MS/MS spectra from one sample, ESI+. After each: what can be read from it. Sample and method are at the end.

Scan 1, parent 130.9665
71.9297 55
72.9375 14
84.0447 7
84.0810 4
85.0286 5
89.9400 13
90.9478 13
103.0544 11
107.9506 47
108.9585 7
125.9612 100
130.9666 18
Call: Reads as inorganic or metal-containing ion. Retention time: 4.8 min.

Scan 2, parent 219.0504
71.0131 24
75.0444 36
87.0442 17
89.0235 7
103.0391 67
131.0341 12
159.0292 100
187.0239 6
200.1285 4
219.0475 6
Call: C8H11O7+; most likely C8H10O7 as [M+H]+. No structure assigned. Retention time: 4.8 min.
Assigned peaks: 71.0131 C3H3O2+; 75.0444 C3H7O2+; 87.0442 C4H7O2+; 89.0235 C3H5O3+; 103.0391 C4H7O3+; 131.0341 C5H7O4+ loss of C3H4O3; 159.0292 C6H7O5+ loss of C2H4O2; 187.0239 C7H7O6+ loss of CH4O

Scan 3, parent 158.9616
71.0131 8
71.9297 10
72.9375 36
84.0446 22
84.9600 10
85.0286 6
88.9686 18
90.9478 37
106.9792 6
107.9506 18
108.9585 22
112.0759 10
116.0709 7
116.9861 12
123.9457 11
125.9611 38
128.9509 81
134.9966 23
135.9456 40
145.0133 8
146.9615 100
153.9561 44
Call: Reads as inorganic or metal-containing ion. Retention time: 4.9 min.

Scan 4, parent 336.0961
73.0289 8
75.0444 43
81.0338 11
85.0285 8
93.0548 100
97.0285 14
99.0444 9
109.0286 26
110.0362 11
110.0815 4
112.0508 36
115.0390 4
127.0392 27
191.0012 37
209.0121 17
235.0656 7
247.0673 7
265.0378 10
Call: Tentatively O=S(=O)(O)CC1OC(OCC(O)CO)C(O)C(O)C1O or a related isomer (C9H18O10S, [M+NH4]+). Likely class: Glycerolipids. Retention time: 4.9 min.
Assigned peaks: 73.0289 C3H5O2+; 75.0444 C3H7O2+; 81.0338 C5H5O+; 85.0285 C4H5O2+; 93.0548 C3H9O3+; 97.0285 C5H5O2+; 99.0444 C5H7O2+; 109.0286 C6H5O2+; 110.0362 C6H6O2+•; 115.0390 C5H7O3+; 127.0392 C6H7O3+; 191.0012 C6H7O5S+; 209.0121 C6H9O6S+; 247.0673 C6H15O10+ loss of C3H7NS; 265.0378 C9H13O7S+ loss of H9NO3
Chance of each structure for C9H18O10S [M+NH4]+: 0.66 O=S(=O)(O)CC1OC(OCC(O)CO)C(O)C(O)C1O; 0.09 O=S(=O)(O)CC1OC(OC(CO)CO)C(O)C(O)C1O; 0.25 not listed

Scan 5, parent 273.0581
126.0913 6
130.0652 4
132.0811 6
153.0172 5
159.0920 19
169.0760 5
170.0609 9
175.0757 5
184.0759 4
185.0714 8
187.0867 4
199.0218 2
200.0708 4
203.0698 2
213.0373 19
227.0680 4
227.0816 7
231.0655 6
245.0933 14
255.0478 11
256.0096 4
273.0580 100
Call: C9H14NaO8+; most likely C9H14O8 as [M+Na]+. No structure assigned. Retention time: 4.9 min.

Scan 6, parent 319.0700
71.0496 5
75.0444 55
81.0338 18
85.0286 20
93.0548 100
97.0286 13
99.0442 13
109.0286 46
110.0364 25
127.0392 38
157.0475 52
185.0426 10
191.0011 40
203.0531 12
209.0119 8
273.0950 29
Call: Tentatively O=S(=O)(O)CC1OC(OCC(O)CO)C(O)C(O)C1O or a related isomer (C9H18O10S, [M+H]+). Retention time: 4.9 min.
Assigned peaks: 71.0496 C4H7O+; 75.0444 C3H7O2+; 81.0338 C5H5O+; 85.0286 C4H5O2+; 93.0548 C3H9O3+; 97.0286 C5H5O2+; 99.0442 C5H7O2+; 109.0286 C6H5O2+; 110.0364 C6H6O2+•; 127.0392 C6H7O3+; 191.0011 C6H7O5S+; 209.0119 C6H9O6S+
Chance of each structure for C9H18O10S [M+H]+: 0.53 O=S(=O)(O)CC1OC(OCC(O)CO)C(O)C(O)C1O; 0.14 O=S(=O)(O)CC1OC(OC(CO)CO)C(O)C(O)C1O; 0.33 not listed

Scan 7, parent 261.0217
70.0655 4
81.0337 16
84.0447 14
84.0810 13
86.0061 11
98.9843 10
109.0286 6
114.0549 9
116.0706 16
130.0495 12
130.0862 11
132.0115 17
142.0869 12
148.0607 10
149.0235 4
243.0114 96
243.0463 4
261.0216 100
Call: Precursor loses H2O to 243.0114. By mass alone: 109.0286 C6H5O2+, 81.0337 C5H5O+. No formula scored well. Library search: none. Retention time: 5.0 min.

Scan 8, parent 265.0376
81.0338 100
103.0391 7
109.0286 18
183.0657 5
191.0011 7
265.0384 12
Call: Best ion formula, uncertain: C9H13O7S+. Retention time: 5.0 min.
Assigned peaks: 81.0338 C5H5O+; 103.0391 C4H7O3+; 109.0286 C6H5O2+; 183.0657 C9H11O4+ loss of H2O3S; 191.0011 C6H7O5S+ loss of C3H6O2; 265.0384 C9H13O7S+ (precursor)

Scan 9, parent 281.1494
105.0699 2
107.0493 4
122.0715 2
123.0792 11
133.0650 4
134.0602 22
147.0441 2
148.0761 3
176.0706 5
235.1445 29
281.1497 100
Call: Best ion formula, uncertain: C14H21N2O4+. Retention time: 5.0 min.
Assigned peaks: 105.0699 C8H9+; 107.0493 C7H7O+; 133.0650 C9H9O+; 134.0602 C8H8NO+; 147.0441 C9H7O2+; 148.0761 C9H10NO+; 176.0706 C10H10NO2+; 235.1445 C13H19N2O2+ loss of CH2O2; 281.1497 C14H21N2O4+ (precursor)
Chance of each structure for C14H20N2O4 [M+H]+: 0.17 CCC(C)C(N=Cc1c(CO)cnc(C)c1O)C(=O)O; 0.03 Val-Tyr, CC(C)C(N)C(=O)NC(Cc1ccc(O)cc1)C(=O)O; 0.80 not listed

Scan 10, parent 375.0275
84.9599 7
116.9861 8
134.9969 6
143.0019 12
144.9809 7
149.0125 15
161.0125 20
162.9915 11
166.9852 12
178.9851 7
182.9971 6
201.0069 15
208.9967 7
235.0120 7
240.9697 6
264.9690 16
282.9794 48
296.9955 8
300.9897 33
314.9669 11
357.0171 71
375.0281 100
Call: Reads as metal adduct ion. Retention time: 5.0 min.

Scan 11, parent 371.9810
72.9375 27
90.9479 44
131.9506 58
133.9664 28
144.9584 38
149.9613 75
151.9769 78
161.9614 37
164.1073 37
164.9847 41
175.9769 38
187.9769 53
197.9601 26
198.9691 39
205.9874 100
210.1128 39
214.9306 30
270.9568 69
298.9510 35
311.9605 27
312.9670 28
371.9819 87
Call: Reads as inorganic or metal-containing ion. Retention time: 5.1 min.

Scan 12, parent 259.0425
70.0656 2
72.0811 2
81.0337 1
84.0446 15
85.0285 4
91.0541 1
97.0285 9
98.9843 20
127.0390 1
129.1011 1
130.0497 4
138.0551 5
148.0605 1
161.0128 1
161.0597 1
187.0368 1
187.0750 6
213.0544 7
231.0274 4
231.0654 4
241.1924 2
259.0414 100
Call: By mass alone: 138.0551 C7H8NO2+, 97.0285 C5H5O2+, 91.0541 C7H7+, 85.0285 C4H5O2+, 84.0446 C4H6NO+, 81.0337 C5H5O+. No formula scored well. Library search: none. Retention time: 5.1 min.

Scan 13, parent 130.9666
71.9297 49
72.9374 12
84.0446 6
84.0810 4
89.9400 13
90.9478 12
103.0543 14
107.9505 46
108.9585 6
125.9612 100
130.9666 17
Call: Reads as inorganic or metal-containing ion. Retention time: 5.2 min.

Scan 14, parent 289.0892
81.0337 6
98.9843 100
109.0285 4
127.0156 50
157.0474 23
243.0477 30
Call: C10H18NaO8+; most likely C10H18O8 as [M+Na]+. No structure assigned. A better scan would help confirm this. Retention time: 5.2 min.
Assigned peaks: 81.0337 C5H5O+; 109.0285 C6H5O2+; 157.0474 C5H10NaO4+; 243.0477 C8H12NaO7+ loss of C2H6O

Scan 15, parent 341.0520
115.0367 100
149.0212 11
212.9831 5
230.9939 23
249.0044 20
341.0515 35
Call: Likely O=S(=O)(O)CC1OC(OCC(O)CO)C(O)C(O)C1O or a close isomer (C9H18O10S, [M+Na]+). Retention time: 5.2 min.
Assigned peaks: 115.0367 C3H8NaO3+; 249.0044 C6H10NaO7S+ loss of C3H8O3; 341.0515 C9H18NaO10S+ (precursor)
Chance of each structure for C9H18O10S [M+Na]+: 0.71 O=S(=O)(O)CC1OC(OCC(O)CO)C(O)C(O)C1O; 0.13 O=S(=O)(O)CC1OC(OC(CO)CO)C(O)C(O)C1O; 0.16 not listed

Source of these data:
Species named by the depositors: Solanum lycopersicum
Acquired on: Q Exactive
Extract: methanol-water (1:1)
Material: soil
Method: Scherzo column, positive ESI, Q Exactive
Study: Tomato Endophyte Positive Mode
MassIVE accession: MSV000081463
